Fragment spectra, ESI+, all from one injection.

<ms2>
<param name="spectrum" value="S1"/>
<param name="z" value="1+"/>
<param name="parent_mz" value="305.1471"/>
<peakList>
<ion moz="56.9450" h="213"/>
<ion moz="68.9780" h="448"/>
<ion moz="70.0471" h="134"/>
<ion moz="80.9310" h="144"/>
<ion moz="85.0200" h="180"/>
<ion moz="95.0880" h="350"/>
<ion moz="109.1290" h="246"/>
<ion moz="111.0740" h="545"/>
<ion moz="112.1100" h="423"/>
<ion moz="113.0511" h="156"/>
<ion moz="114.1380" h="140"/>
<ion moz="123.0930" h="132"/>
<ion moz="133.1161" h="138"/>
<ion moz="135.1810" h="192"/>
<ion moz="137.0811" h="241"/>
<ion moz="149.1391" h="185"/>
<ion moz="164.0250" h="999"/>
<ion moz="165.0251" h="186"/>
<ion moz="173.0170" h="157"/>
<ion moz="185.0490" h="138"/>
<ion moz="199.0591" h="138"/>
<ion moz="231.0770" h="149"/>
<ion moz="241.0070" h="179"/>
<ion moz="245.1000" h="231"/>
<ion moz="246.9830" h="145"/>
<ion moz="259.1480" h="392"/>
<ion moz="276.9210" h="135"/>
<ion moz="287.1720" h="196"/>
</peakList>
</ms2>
Best ion formula, uncertain: C14H22N2NaO4+. This scan alone may not settle the call. Much of the strong signal is not assigned to this ion. Retention 58.8 min.

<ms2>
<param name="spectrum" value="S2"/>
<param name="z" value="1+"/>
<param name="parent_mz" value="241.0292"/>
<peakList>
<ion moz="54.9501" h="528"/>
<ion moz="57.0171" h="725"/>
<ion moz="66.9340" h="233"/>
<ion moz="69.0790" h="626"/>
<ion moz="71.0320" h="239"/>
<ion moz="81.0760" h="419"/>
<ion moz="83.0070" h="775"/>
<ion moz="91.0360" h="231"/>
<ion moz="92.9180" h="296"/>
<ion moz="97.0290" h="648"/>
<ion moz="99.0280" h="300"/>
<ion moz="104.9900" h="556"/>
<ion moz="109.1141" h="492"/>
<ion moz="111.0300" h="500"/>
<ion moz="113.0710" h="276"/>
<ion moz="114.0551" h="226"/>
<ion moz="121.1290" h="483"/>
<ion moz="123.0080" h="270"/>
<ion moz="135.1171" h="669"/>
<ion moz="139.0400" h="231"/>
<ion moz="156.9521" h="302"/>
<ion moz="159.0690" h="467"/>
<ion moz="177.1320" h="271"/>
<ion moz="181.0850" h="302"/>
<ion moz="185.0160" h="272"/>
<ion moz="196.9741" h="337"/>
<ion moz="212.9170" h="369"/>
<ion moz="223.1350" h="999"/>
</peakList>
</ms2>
Formula: undetermined. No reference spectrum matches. Retention 58.8 min.

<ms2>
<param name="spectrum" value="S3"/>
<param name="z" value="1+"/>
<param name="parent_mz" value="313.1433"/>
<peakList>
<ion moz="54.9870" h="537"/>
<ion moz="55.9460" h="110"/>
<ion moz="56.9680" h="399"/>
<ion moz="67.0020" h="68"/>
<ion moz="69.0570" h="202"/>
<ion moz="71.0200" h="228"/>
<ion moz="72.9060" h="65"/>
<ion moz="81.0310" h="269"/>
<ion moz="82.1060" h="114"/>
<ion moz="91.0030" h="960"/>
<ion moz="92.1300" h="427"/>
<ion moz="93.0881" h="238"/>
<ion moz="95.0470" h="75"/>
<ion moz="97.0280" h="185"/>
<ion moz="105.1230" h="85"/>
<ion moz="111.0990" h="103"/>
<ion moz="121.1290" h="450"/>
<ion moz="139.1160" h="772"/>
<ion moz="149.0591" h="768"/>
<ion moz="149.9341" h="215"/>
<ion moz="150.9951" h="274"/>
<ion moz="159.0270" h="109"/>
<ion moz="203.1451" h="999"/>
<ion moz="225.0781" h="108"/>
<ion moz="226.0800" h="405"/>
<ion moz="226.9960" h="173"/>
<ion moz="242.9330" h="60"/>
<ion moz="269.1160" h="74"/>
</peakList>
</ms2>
Best ion formula, uncertain: C19H21O4+. Much of the strong signal is not assigned to this ion. Retention 58.8 min.

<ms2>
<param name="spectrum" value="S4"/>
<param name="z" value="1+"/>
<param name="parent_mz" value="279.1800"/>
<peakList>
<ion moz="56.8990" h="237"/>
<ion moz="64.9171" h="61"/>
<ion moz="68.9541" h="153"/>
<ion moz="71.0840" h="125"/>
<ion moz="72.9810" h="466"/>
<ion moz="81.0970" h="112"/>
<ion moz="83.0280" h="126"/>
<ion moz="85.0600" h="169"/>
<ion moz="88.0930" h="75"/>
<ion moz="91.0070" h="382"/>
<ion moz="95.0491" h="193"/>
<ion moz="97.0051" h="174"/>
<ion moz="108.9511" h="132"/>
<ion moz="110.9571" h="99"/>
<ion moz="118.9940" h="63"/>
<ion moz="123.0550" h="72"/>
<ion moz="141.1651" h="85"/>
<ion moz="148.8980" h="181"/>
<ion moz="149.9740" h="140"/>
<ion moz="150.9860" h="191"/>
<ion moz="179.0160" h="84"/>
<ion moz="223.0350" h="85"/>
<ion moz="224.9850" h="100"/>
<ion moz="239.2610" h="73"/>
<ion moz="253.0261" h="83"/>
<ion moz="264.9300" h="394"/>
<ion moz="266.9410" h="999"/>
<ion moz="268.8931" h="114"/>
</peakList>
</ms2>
Formula: undetermined. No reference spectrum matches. Retention 58.8 min.

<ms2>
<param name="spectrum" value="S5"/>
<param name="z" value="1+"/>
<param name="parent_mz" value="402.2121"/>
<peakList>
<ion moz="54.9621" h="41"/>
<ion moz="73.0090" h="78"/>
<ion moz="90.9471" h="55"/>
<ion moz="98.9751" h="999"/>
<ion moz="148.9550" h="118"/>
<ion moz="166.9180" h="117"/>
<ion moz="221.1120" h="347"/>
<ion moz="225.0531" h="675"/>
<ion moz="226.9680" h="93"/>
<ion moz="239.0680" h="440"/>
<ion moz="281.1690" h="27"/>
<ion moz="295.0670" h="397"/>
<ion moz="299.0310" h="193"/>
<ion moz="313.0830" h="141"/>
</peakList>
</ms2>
Likely siloxane background ion. This scan alone may not settle the call. Retention 58.8 min.

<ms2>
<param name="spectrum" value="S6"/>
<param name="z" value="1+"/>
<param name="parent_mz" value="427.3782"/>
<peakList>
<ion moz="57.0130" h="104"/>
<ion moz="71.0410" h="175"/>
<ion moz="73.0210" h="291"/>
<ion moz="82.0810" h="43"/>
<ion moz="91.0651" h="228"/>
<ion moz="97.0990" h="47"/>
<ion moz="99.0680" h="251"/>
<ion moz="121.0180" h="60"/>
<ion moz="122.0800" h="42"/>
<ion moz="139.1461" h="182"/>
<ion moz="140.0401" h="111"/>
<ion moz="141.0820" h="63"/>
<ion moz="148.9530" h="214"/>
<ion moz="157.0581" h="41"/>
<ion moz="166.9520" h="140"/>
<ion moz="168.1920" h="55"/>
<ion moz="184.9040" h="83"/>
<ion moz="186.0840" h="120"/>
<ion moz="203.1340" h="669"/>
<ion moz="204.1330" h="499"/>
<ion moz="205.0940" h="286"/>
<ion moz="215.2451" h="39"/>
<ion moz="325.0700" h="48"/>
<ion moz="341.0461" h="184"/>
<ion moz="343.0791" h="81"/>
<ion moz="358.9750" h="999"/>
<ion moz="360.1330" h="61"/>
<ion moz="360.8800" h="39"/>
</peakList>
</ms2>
The ion is C26H51O4+. This scan alone may not settle the call. Much of the strong signal is not assigned to this ion. Retention 58.8 min.

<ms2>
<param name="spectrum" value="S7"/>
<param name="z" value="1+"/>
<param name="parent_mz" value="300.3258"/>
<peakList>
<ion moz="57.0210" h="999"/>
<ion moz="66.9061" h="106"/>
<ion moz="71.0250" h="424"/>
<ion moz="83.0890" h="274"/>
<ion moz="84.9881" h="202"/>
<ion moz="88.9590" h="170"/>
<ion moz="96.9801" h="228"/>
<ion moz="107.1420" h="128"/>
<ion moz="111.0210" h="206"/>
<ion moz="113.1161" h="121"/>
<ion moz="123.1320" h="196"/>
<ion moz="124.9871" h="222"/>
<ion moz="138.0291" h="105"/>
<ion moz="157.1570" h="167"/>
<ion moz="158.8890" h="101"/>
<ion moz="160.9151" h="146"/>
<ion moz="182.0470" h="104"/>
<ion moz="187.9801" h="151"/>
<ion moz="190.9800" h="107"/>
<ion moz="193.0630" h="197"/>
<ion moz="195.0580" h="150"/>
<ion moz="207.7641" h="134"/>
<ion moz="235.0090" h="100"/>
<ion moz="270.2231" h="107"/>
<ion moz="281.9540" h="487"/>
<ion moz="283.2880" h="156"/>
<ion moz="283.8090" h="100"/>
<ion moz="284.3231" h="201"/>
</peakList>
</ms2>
Best ion formula, uncertain: C19H42NO+. Much of the strong signal is not assigned to this ion. Retention 58.9 min.

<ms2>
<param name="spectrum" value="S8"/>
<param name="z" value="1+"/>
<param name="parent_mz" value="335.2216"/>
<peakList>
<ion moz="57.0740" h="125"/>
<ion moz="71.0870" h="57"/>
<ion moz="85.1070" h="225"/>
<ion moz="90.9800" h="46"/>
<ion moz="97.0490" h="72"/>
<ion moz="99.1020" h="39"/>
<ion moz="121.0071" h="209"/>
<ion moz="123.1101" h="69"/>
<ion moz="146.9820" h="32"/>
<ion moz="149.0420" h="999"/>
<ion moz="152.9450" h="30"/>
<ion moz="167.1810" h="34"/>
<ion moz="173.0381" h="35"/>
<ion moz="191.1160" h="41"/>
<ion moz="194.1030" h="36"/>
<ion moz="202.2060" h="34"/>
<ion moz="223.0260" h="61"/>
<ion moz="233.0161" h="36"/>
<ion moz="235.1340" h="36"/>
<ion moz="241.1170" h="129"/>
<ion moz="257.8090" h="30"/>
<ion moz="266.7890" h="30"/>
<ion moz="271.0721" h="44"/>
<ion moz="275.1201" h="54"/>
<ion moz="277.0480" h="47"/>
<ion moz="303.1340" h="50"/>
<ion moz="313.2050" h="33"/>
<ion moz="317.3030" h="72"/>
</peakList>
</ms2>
Best ion formula, uncertain: C20H31O4+. Retention 58.9 min.

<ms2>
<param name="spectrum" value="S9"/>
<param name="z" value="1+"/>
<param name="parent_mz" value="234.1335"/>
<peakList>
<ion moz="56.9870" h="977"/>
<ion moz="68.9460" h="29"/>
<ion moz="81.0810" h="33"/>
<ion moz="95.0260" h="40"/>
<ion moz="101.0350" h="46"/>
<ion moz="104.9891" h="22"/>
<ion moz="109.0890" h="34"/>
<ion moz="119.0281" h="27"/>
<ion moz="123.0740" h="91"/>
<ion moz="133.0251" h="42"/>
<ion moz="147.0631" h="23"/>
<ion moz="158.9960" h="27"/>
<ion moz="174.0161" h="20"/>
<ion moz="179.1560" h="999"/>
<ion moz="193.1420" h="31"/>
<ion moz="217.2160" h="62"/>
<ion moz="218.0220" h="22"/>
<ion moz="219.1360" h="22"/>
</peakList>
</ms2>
Best ion formula, uncertain: C10H20NO5+. Another ion of the same compound would help confirm this. Much of the strong signal is not assigned to this ion. Retention 58.9 min.

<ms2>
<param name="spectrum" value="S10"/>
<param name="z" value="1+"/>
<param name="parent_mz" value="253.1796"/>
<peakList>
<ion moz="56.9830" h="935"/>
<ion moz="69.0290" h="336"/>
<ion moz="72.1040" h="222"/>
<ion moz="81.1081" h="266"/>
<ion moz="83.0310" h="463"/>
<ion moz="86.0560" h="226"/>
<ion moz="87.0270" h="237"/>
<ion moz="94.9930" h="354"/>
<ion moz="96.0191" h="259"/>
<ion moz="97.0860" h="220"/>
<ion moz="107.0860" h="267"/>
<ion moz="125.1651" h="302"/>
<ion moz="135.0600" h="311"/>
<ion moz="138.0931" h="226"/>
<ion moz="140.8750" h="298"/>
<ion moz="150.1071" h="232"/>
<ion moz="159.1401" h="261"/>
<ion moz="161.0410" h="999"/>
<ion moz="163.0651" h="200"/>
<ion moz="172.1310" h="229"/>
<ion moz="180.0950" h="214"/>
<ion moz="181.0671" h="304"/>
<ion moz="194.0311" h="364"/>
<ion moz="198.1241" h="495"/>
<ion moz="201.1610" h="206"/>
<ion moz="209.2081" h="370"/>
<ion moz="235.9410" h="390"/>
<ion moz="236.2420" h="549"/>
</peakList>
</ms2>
Best ion formula, uncertain: C15H25O3+. Much of the strong signal is not assigned to this ion. Retention 58.9 min.

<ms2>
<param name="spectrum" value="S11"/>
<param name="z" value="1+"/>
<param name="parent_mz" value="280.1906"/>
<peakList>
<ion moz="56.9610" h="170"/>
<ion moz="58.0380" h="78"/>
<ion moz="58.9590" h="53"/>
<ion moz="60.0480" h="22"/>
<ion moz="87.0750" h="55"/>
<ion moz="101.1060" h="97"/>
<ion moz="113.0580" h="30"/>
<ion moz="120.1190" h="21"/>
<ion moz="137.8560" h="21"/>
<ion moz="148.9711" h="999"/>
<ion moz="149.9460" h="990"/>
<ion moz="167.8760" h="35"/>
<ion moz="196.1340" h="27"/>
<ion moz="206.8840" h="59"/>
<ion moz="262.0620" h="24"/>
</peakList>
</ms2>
Best ion formula, uncertain: C16H26NO3+. Much of the strong signal is not assigned to this ion. Retention 58.9 min.

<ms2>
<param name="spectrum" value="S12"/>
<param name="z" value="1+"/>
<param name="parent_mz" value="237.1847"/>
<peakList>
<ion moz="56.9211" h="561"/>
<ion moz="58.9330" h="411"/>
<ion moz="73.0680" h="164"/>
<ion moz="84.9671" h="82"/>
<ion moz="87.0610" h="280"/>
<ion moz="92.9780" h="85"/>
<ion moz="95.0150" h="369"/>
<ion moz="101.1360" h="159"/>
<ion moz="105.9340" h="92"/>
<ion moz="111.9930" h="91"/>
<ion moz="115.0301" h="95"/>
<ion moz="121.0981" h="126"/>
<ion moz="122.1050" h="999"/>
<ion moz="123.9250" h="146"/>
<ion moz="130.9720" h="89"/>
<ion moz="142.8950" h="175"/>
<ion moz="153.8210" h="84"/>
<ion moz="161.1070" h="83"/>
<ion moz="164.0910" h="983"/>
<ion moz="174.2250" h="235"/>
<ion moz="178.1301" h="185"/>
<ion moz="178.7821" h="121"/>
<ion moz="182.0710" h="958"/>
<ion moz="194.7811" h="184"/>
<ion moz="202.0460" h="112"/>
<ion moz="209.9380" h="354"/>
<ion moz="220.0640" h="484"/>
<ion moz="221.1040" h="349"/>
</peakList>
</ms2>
Best ion formula, uncertain: C15H25O2+. Much of the strong signal is not assigned to this ion. Retention 58.9 min.

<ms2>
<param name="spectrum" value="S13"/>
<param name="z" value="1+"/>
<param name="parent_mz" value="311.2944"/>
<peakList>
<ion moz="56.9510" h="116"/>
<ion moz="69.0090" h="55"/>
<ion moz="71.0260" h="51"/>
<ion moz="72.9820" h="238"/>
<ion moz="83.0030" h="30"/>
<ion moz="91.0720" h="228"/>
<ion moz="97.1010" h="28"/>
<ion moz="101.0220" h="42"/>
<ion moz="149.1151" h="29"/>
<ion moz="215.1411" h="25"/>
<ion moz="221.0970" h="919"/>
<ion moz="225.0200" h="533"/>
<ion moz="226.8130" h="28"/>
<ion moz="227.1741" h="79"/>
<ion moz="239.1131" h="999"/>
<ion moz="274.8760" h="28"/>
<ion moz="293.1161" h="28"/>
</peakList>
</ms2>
Best ion formula, uncertain: C20H39O2+. Much of the strong signal is not assigned to this ion. Retention 58.9 min.

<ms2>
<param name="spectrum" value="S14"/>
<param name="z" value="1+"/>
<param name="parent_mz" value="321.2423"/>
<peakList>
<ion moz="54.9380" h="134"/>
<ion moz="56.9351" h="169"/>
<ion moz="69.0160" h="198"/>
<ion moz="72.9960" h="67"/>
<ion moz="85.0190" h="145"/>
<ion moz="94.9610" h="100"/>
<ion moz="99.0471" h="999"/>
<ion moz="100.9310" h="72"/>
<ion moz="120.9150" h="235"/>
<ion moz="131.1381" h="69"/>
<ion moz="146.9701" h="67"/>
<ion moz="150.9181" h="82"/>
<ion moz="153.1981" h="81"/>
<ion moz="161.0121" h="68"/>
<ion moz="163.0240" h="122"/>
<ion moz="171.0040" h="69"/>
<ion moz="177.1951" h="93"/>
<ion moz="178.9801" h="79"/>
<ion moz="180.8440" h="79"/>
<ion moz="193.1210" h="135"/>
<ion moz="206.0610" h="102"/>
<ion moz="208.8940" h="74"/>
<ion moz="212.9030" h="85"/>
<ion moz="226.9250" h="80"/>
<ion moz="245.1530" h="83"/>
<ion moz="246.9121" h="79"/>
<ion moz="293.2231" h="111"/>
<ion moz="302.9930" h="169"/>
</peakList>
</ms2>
Best ion formula, uncertain: C20H33O3+. Much of the strong signal is not assigned to this ion. Retention 58.9 min.

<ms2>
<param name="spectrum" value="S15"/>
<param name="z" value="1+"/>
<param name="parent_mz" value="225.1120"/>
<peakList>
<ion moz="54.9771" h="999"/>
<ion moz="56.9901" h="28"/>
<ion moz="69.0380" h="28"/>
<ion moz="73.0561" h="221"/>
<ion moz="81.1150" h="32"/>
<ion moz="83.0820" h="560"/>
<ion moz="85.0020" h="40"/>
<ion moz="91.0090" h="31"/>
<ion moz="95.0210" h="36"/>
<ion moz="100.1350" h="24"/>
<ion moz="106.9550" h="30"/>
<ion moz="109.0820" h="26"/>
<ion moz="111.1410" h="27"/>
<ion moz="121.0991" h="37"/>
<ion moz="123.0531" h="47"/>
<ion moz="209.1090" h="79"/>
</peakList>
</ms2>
The ion is C12H17O4+. This scan alone may not settle the call. Much of the strong signal is not assigned to this ion. Retention 58.9 min.

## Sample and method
Organism or sample type: Homo sapiens
Acquired on: Orbitrap Eclipse
Preparation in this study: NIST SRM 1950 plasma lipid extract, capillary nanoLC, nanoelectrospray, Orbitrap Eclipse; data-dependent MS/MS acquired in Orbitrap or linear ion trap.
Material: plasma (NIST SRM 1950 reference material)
Method: MS/MS in quadrupole linear ion trap
Dataset: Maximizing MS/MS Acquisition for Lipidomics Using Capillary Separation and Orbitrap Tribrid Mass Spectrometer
